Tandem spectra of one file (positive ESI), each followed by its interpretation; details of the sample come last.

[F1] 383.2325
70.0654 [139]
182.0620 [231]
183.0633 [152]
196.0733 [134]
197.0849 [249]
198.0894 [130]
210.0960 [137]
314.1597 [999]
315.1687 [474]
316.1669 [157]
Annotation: Losses from the precursor: C5H8 to 315.1687. Small ions: 70.0654 C4H8N+. Formula: undetermined. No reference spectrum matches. Elutes at 1.8 min.

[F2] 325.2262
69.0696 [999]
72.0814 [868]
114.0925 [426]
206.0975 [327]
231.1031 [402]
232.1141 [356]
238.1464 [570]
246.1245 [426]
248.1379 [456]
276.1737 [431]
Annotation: Small ions: 72.0814 C4H10N+, 69.0696 C5H9+. Ranked ion formulas (unconfirmed): C21H29N2O+ (score 0.43, explains 53%). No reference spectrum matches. Elutes at 1.9 min.

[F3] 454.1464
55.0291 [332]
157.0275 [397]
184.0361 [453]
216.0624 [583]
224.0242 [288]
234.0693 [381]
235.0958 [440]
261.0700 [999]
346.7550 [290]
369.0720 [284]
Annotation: Small ions: 55.0291 C2H3N2+. Ranked ion formulas (unconfirmed): C20H20N7O6+ (score 0.12, explains 89%). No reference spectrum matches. Elutes at 2.1 min.

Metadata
Listed for the study as a whole: Scopulariopsis sp, Beauveria sp.
MS platform: 6545 Quadrupole Time-of-Flight
This injection: strain: CMB-F036; extract: ethyl acetate; material: fungal culture extract
Dataset: FISH LIBRARY Lipodepsipeptides
